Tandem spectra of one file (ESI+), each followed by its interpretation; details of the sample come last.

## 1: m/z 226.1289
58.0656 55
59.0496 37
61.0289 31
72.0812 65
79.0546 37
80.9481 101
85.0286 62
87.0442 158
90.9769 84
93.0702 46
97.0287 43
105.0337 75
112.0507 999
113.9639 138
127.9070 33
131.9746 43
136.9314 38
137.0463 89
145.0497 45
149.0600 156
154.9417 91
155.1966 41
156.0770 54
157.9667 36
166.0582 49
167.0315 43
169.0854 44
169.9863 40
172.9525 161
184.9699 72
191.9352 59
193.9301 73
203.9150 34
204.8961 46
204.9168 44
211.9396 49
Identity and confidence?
Composition C8H20NO6+; not identified further. A better scan would help confirm this. RT 0.3 min.

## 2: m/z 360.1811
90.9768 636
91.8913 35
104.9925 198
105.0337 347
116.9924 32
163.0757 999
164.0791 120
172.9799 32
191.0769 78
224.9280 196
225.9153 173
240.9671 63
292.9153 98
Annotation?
[M+NH4]+ of C20H22O5; a weak lead is Di(propylene glycol) dibenzoate, CC(COCC(C)OC(=O)c1ccccc1)OC(=O)c1ccccc1 or something close to it. Likely class: Benzene and substituted derivatives. RT 0.2 min.
Possible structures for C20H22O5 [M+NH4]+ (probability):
  Di(propylene glycol) dibenzoate, CC(COCC(C)OC(=O)c1ccccc1)OC(=O)c1ccccc1: 0.25
  2-(2-benzoyloxypropoxy)propyl benzoate, CC(COC(=O)c1ccccc1)OCC(C)OC(=O)c1ccccc1: 0.13
  3-(3-benzoyloxypropoxy)propyl benzoate, O=C(OCCCOCCCOC(=O)c1ccccc1)c1ccccc1: 0.13
  2-(1-benzoyloxypropan-2-yloxy)propyl benzoate, CC(COC(=O)c1ccccc1)OC(C)COC(=O)c1ccccc1: 0.07
  none of these: 0.42

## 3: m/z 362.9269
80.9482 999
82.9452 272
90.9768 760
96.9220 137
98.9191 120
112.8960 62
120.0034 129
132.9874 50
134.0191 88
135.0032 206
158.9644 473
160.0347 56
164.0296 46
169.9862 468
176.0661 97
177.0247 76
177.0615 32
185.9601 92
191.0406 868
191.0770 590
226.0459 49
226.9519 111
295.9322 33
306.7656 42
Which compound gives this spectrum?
Likely inorganic or metal-containing ion. A better scan would help confirm this. RT 0.2 min.

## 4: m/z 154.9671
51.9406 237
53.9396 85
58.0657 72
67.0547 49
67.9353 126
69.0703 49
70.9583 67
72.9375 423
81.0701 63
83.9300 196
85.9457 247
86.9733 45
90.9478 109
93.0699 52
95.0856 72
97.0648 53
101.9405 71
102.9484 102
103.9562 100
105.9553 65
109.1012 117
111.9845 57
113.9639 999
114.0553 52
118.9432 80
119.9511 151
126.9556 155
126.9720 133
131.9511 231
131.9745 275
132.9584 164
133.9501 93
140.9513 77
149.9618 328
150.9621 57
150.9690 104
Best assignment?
Likely inorganic or metal-containing ion. RT 0.2 min.

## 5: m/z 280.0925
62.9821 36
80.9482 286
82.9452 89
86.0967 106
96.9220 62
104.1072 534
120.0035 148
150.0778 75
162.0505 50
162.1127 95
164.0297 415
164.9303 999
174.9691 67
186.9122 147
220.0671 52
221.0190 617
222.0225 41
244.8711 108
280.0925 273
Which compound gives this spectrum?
Losses from the precursor: C3H9N to 221.0190. Composition C8H20NNaO6P+; not identified further. RT 0.3 min.

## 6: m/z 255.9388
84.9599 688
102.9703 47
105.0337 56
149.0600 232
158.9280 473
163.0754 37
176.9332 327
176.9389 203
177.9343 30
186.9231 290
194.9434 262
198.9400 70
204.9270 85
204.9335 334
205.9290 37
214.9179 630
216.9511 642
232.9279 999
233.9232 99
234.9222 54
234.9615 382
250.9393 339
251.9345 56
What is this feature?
Likely inorganic or metal-containing ion. RT 0.2 min.

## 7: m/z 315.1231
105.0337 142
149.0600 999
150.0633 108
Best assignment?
Likely Diethylene glycol dibenzoate, O=C(OCCOCCOC(=O)c1ccccc1)c1ccccc1 (C18H18O5, [M+H]+). RT 0.2 min.
Possible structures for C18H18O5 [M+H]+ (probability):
  Diethylene glycol dibenzoate, O=C(OCCOCCOC(=O)c1ccccc1)c1ccccc1: 0.84
  none of these: 0.16

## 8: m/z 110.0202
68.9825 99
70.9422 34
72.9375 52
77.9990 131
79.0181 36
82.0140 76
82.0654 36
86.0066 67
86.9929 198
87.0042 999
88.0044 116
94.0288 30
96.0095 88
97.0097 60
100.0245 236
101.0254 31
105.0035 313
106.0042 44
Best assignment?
Probably not a sample metabolite as such: magnesium adduct ion, MgC2H4N3O+. RT 0.2 min.

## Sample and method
Sample origin: Mus musculus
MS platform: Q Exactive
Preparation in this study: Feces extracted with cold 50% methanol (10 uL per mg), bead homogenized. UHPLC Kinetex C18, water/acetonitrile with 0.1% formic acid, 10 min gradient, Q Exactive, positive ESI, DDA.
Method: C18 positive mode DDA Q Exactive
Material: serum
Data set: Maternal Infant Mouse Antibiotics
